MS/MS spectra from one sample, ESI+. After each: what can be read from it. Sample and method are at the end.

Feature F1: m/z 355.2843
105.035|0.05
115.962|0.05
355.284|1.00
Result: Ion formula probably C21H39O4+. May be an in-source fragment. It comes off at 9.7 min.

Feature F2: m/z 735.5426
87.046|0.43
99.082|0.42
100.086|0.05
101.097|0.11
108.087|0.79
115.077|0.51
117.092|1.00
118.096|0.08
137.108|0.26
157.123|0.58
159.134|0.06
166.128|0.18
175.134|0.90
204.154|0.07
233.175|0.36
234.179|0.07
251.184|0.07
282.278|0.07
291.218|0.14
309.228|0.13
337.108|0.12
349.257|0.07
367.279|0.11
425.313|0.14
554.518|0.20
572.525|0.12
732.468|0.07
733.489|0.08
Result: Ion formula probably C42H76N2O6P+. A better scan would help confirm this. Confidence 0.60. It comes off at 9.4 min.
Assigned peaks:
  282.278 C18H36NO+
  157.123 C9H17O2+
  117.092 C6H13O2+
  101.097 C6H13O+
  99.082 C6H11O+

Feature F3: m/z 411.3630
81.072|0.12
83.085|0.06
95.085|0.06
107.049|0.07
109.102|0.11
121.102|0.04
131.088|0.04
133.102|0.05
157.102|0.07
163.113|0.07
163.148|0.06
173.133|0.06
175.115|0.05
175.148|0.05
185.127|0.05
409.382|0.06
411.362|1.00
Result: Ion formula probably C29H47O+. A better scan would help confirm this. Confidence 0.90. It comes off at 10.2 min.
Assigned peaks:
  411.362 C29H47O+ (precursor)
  175.148 C13H19+
  173.133 C13H17+
  163.148 C12H19+
  157.102 C12H13+
  133.102 C10H13+
  121.102 C9H13+
  109.102 C8H13+
  107.049 C7H7O+
  95.085 C7H11+
  83.085 C6H11+
Structure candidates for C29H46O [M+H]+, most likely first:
  Stigmasta-3,5-dien-7-one, CCC(CCC(C)C1CCC2C3C(=O)C=C4C=CCCC4(C)C3CCC12C)C(C)C 0.29
  CCC(CCC(C)C1CCC2C3=CC=C4CC(O)C=CC4(C)C3CCC21C)C(C)C 0.09
  CCC(CCC(C)C1CCC2C3CC(=O)C4=CC=CCC4(C)C3CCC12C)C(C)C 0.03
  C=C1CCC(O)CC1=CC=C1CCCC2(C)C1CCC2C(C)C=CC(CC)C(C)C 0.03
  none of these 0.56

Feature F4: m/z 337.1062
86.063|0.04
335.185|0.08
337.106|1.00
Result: Ion formula probably C18H18NaO5+. A better scan would help confirm this. It comes off at 9.6 min.

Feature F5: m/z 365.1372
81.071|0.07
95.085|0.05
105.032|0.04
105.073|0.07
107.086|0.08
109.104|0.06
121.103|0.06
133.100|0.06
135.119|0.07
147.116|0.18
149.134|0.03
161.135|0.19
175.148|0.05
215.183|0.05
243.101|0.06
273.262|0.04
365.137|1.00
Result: Ion formula probably C20H22NaO5+. Confidence 0.71. It comes off at 10.5 min.
Assigned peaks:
  365.137 C20H22NaO5+ (precursor)
  243.101 C15H15O3+
  175.148 C13H19+
  147.116 C11H15+
  133.100 C10H13+
  107.086 C8H11+
  95.085 C7H11+
  81.071 C6H9+
Structure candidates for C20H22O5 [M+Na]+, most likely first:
  Di(propylene glycol) dibenzoate, CC(COCC(C)OC(=O)c1ccccc1)OC(=O)c1ccccc1 0.14
  (5-benzoyloxy-3-hydroxy-3-methylpentyl) benzoate, CC(O)(CCOC(=O)c1ccccc1)CCOC(=O)c1ccccc1 0.04
  none of these 0.82

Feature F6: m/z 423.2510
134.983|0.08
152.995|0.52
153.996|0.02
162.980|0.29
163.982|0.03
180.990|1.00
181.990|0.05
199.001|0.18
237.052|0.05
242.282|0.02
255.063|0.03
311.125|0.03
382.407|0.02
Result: Likely formula C20H39O7P ([M+H]+, ion C20H40O7P+). A better scan would help confirm this. Confidence 0.77. It comes off at 10.7 min.
Assigned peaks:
  237.052 C8H14O6P+
  180.990 C4H6O6P+
  162.980 C4H4O5P+
  152.995 C3H6O5P+
  134.983 C3H4O4P+
Structure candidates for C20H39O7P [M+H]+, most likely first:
  dibutyl 2-dibutoxyphosphorylbutanedioate, CCCCOC(=O)CC(C(=O)OCCCC)P(=O)(OCCCC)OCCCC 0.45
  none of these 0.55

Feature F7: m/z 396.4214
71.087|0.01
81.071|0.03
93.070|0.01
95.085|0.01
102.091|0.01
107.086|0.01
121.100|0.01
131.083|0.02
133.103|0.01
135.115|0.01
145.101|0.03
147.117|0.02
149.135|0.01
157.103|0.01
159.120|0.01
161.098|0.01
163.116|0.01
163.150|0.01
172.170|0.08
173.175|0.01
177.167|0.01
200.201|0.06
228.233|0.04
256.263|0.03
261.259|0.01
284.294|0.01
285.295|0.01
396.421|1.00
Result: Ion formula probably C26H54NO+. Confidence 0.59. It comes off at 10.3 min.
Assigned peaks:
  396.421 C26H54NO+ (precursor)
  284.294 C18H38NO+
  256.263 C16H34NO+
  228.233 C14H30NO+
  200.201 C12H26NO+
  172.170 C10H22NO+
  135.115 C10H15+
  121.100 C9H13+
  107.086 C8H11+
  102.091 C5H12NO+
  95.085 C7H11+
  93.070 C7H9+
  81.071 C6H9+
Structure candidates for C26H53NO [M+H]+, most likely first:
  N-tetradecyldodecanamide, CCCCCCCCCCCCCCNC(=O)CCCCCCCCCCC 0.06
  N-hexadecyldecanamide, CCCCCCCCCCCCCCCCNC(=O)CCCCCCCCC 0.05
  N-dodecyltetradecanamide, CCCCCCCCCCCCCC(=O)NCCCCCCCCCCCC 0.03
  none of these 0.86

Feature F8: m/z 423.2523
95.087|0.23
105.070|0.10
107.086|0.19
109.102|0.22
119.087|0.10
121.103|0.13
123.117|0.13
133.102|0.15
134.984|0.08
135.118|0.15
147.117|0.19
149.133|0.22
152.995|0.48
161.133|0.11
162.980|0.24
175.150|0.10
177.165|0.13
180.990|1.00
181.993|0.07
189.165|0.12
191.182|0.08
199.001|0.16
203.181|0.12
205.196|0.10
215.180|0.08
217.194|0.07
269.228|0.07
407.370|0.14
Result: [M+H]+ of C20H39O7P; a weak lead is dibutyl 2-dibutoxyphosphorylbutanedioate, CCCCOC(=O)CC(C(=O)OCCCC)P(=O)(OCCCC)OCCCC or something close to it. Confidence 0.51. It comes off at 10.2 min.
Assigned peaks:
  217.194 C16H25+
  215.180 C16H23+
  205.196 C15H25+
  180.990 C4H6O6P+
  162.980 C4H4O5P+
  161.133 C12H17+
  152.995 C3H6O5P+
  149.133 C11H17+
  147.117 C11H15+
  135.118 C10H15+
  134.984 C3H4O4P+
  133.102 C10H13+
  123.117 C9H15+
  109.102 C8H13+
  107.086 C8H11+
  105.070 C8H9+
  95.087 C7H11+
Structure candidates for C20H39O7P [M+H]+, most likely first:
  dibutyl 2-dibutoxyphosphorylbutanedioate, CCCCOC(=O)CC(C(=O)OCCCC)P(=O)(OCCCC)OCCCC 0.36
  (1,4-dioctoxy-1,4-dioxobutan-2-yl)phosphonic acid, CCCCCCCCOC(=O)CC(C(=O)OCCCCCCCC)P(=O)(O)O 0.13
  none of these 0.51

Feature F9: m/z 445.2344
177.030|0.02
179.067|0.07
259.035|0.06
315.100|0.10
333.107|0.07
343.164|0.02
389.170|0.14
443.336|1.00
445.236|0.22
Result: Ion formula probably C20H39NaO7P+. Much of the strong signal is not assigned to this ion. It comes off at 10.2 min.

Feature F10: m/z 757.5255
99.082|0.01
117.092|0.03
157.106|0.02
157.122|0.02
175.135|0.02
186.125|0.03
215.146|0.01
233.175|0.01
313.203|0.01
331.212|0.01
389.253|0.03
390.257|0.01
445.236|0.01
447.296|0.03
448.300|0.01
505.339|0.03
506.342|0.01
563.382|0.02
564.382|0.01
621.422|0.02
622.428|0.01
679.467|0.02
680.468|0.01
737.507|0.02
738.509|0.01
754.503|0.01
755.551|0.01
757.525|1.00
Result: Ion formula probably C42H75N2NaO6P+. Another ion of the same compound would help confirm this. Confidence 0.85. It comes off at 9.4 min.
Assigned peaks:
  757.525 C42H75N2NaO6P+ (precursor)
  157.122 C9H17O2+
  117.092 C6H13O2+
  99.082 C6H11O+

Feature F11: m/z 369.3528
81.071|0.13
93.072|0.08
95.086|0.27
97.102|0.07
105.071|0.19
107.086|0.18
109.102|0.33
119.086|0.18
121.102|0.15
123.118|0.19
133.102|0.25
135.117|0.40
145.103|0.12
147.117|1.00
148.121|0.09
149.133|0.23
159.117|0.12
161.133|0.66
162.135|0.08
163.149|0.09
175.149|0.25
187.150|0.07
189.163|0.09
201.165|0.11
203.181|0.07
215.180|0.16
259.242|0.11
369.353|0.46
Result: Likely formula C27H48O2 ([M+H-2H2O]+, ion C27H45+). Likely class: Steroids and steroid derivatives. A better scan would help confirm this. Confidence 0.73. It comes off at 10.5 min.
Assigned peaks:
  369.353 C27H45+ (precursor)
  259.242 C19H31+
  215.180 C16H23+
  201.165 C15H21+
  189.163 C14H21+
  161.133 C12H17+
  159.117 C12H15+
  149.133 C11H17+
  147.117 C11H15+
  135.117 C10H15+
  133.102 C10H13+
  123.118 C9H15+
  121.102 C9H13+
  119.086 C9H11+
  109.102 C8H13+
  107.086 C8H11+
  105.071 C8H9+
  97.102 C7H13+
  95.086 C7H11+
  81.071 C6H9+
Structure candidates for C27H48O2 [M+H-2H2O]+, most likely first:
  5-beta-cholestan-3-beta,6-beta-diol, CC(C)CCCC(C)C1CCC2C3CC(O)C4CC(O)CCC4(C)C3CCC12C 0.10
  CC(C)CCCC(C)C1CCC2C3CCC4CC(O)CC(O)C4(C)C3CCC12C 0.05
  5beta-cholestane-3alpha,7alpha-diol, CC(C)CCCC(C)C1CCC2C3C(O)CC4CC(O)CCC4(C)C3CCC12C 0.04
  5alpha-Hydroxycholesterol, CC(C)CCCC(C)C1CCC2C3CCC4(O)CC(O)CCC4(C)C3CCC12C 0.04
  none of these 0.77

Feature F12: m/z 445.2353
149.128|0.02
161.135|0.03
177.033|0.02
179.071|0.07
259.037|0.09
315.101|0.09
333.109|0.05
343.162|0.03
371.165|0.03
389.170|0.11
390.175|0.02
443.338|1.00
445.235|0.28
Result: Ion formula probably C20H39NaO7P+. Much of the strong signal is not assigned to this ion. It comes off at 9.7 min.

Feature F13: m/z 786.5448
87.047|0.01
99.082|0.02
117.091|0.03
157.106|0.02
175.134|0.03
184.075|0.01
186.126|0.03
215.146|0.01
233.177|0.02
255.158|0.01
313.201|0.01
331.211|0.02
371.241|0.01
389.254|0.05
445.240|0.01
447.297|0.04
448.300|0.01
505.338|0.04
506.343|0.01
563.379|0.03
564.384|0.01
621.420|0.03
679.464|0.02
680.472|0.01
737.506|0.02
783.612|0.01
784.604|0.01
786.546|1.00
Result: Tentatively the lipid PC O-36:6 (C44H78NO7P, [M+Na]+). Another ion of the same compound would help confirm this. Confidence 0.64. It comes off at 9.6 min.
Assigned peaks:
  786.546 C44H78NNaO7P+ (precursor)
  184.075 C12H10NO+
  117.091 C6H13O2+

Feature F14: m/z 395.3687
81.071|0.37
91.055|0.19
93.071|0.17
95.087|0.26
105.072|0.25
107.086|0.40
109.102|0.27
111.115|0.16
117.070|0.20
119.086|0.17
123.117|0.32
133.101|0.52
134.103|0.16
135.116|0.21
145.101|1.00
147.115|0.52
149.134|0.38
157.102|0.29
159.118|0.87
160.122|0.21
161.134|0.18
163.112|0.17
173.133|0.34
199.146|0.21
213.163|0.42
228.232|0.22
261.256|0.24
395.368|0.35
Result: Likely formula C29H50O2 ([M+H-2H2O]+, ion C29H47+). Likely class: Steroids and steroid derivatives. Confidence 0.87. It comes off at 10.3 min.
Assigned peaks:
  395.368 C29H47+ (precursor)
  261.256 C19H33+
  213.163 C16H21+
  199.146 C15H19+
  173.133 C13H17+
  159.118 C12H15+
  157.102 C12H13+
  147.115 C11H15+
  145.101 C11H13+
  135.116 C10H15+
  133.101 C10H13+
  123.117 C9H15+
  119.086 C9H11+
  117.070 C9H9+
  111.115 C8H15+
  109.102 C8H13+
  107.086 C8H11+
  91.055 C7H7+
  81.071 C6H9+

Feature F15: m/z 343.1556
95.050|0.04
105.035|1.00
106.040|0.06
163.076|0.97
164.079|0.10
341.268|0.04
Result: [M+H]+ of C20H22O5; best candidate, uncertain: Di(propylene glycol) dibenzoate, CC(COCC(C)OC(=O)c1ccccc1)OC(=O)c1ccccc1. Likely class: Benzene and substituted derivatives. Confidence 0.61. It comes off at 9.9 min.
Assigned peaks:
  163.076 C10H11O2+
  105.035 C7H5O+
Structure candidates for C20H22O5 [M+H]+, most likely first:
  Di(propylene glycol) dibenzoate, CC(COCC(C)OC(=O)c1ccccc1)OC(=O)c1ccccc1 0.61
  2-(2-benzoyloxypropoxy)propyl benzoate, CC(COC(=O)c1ccccc1)OCC(C)OC(=O)c1ccccc1 0.11
  3-(3-benzoyloxypropoxy)propyl benzoate, O=C(OCCCOCCCOC(=O)c1ccccc1)c1ccccc1 0.10
  2-(1-benzoyloxypropan-2-yloxy)propyl benzoate, CC(COC(=O)c1ccccc1)OC(C)COC(=O)c1ccccc1 0.09
  none of these 0.09

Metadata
Source: Homo sapiens
Mass spectrometer: maXis
Preparation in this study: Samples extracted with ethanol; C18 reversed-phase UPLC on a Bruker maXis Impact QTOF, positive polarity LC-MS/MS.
This injection: clinical group: healthy late preterm infant; material: feces; method: C18 RP-UPLC maXis Impact positive mode
MassIVE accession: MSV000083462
